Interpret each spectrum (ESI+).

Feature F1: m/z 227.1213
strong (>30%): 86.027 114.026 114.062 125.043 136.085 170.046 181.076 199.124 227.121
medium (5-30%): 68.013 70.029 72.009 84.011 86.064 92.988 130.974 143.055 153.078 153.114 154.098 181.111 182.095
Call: Fragments with one fitting formula: 70.029 C3H4NO+, 68.013 C3H2NO+. No confident formula. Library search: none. Elutes at 121 s.

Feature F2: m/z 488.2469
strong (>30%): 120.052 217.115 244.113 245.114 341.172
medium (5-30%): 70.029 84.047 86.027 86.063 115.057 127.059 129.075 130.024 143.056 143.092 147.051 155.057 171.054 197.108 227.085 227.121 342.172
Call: Fragments with one fitting formula: 143.092 C5H11N4O+, 70.029 C3H4NO+. No confident formula. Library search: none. Elutes at 123 s.

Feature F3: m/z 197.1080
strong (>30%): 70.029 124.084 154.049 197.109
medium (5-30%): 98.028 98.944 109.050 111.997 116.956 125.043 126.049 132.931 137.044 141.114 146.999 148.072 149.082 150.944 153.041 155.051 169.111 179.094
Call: No confident formula. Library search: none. Elutes at 124 s.

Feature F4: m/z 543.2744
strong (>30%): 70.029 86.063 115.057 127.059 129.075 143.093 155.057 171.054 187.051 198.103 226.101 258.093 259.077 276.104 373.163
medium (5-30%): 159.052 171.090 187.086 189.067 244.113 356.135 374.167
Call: Fragments with one fitting formula: 143.093 C5H11N4O+, 70.029 C3H4NO+. No confident formula. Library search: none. Elutes at 124 s.

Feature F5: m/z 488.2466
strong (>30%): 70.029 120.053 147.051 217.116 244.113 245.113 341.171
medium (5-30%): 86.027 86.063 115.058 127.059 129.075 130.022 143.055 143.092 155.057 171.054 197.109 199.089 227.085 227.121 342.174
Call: Fragments with one fitting formula: 143.092 C5H11N4O+, 70.029 C3H4NO+. No confident formula. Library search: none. Elutes at 125 s.

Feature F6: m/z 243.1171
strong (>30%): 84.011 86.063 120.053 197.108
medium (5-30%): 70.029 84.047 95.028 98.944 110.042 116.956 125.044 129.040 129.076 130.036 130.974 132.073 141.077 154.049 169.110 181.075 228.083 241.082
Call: Fragments with one fitting formula: 70.029 C3H4NO+. No confident formula. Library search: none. Elutes at 125 s.

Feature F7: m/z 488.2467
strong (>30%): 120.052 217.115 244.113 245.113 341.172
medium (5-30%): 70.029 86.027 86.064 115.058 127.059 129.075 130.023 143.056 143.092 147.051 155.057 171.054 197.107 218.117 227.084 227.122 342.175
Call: Fragments with one fitting formula: 143.092 C5H11N4O+, 70.029 C3H4NO+. No confident formula. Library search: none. Elutes at 126 s.

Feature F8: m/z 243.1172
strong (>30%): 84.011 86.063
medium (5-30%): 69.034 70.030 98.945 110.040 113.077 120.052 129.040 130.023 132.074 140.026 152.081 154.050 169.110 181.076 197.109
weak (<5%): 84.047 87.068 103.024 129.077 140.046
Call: Fragments with one fitting formula: 69.034 C4H5O+. No confident formula. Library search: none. Elutes at 130 s.

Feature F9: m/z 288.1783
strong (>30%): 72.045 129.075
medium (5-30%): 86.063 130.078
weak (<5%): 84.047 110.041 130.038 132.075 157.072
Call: Probably not a sample metabolite as such: magnesium adduct ion, MgC13H28O5+. (p = 0.64). Elutes at 131 s.

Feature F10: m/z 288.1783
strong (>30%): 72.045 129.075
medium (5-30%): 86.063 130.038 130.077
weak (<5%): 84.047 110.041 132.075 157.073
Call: Probably not a sample metabolite as such: magnesium adduct ion, MgC13H28O5+. (p = 0.64). Elutes at 134 s.

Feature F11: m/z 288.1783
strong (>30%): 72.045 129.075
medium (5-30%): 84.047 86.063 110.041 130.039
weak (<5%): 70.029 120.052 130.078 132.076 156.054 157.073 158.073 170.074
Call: Probably not a sample metabolite as such: magnesium adduct ion, MgC13H28O5+. (p = 0.64). Elutes at 136 s.

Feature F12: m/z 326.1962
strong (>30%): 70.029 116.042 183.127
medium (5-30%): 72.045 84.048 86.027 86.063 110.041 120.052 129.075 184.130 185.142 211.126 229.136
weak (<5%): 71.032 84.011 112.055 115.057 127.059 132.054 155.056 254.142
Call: Fragments with one fitting formula: 72.045 C3H6NO+, 70.029 C3H4NO+. No confident formula. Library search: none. Elutes at 136 s.

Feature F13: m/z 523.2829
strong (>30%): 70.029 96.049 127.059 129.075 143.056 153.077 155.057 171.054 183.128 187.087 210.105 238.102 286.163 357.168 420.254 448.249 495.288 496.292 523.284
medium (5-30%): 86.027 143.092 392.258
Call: Neutral losses: C2H5NO2 to 448.249. Fragments with one fitting formula: 153.077 C6H9N4O+. No confident formula. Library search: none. Elutes at 138 s.

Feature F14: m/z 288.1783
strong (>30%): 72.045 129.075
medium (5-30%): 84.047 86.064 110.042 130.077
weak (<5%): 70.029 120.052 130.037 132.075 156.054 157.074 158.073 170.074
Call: Probably not a sample metabolite as such: magnesium adduct ion, MgC13H28O5+. (p = 0.64). Elutes at 138 s.

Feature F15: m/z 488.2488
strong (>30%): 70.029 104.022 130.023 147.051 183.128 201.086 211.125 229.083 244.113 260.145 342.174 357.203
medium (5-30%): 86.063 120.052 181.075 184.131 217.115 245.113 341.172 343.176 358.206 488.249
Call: Fragments with one fitting formula: 70.029 C3H4NO+. No confident formula. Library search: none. Elutes at 139 s.

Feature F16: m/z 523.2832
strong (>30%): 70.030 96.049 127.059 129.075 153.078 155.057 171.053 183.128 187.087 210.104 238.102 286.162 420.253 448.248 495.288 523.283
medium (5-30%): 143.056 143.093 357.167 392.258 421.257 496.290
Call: Neutral losses: CO to 495.288. Fragments with one fitting formula: 143.093 C5H11N4O+. No confident formula. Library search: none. Elutes at 140 s.

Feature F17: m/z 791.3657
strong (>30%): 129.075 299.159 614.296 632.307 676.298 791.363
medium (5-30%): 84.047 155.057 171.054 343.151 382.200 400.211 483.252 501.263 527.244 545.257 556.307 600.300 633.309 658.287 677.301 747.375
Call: Neutral losses: CO2 to 747.375. No confident formula. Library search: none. Elutes at 141 s.

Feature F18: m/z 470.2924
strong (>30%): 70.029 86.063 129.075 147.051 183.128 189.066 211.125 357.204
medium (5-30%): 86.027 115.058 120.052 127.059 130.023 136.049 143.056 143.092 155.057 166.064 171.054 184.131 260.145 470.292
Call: Fragments with one fitting formula: 143.092 C5H11N4O+, 70.029 C3H4NO+. No confident formula. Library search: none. Elutes at 148 s.

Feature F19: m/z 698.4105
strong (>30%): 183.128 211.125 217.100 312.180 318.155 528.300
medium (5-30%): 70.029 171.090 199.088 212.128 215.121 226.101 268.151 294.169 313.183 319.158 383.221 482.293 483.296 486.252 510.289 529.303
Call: Fragments with one fitting formula: 70.029 C3H4NO+. No confident formula. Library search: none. Elutes at 158 s.

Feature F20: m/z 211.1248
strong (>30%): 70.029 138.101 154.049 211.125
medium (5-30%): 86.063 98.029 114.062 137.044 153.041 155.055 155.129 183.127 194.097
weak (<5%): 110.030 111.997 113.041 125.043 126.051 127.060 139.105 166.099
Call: No confident formula. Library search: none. Elutes at 158 s.

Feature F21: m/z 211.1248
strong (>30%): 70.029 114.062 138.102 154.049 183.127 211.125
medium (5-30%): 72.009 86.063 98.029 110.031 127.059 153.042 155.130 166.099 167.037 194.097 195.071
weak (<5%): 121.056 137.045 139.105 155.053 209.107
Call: Neutral losses: NH3 to 194.097. No confident formula. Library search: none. Elutes at 162 s.

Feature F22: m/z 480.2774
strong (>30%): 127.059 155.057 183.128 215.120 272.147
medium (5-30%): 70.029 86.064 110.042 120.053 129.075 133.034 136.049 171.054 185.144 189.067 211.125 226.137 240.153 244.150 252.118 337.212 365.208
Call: Fragments with one fitting formula: 70.029 C3H4NO+. No confident formula. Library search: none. Elutes at 164 s.

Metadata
Organism or sample type: Micrococcus sp.
Mass spectrometer: impact HD
Preparation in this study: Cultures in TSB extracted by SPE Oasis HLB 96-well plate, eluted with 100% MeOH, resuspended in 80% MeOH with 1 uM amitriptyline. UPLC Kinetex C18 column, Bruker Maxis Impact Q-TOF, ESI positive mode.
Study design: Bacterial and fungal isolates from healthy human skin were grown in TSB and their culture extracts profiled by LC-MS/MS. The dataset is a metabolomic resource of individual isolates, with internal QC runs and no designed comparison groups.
Material: culture extract of skin isolate
Setting: human skin isolate
Medium: TSB
Extract: SPE HLB, 100% MeOH elution
Study: Human Skin Microbiome Isolates
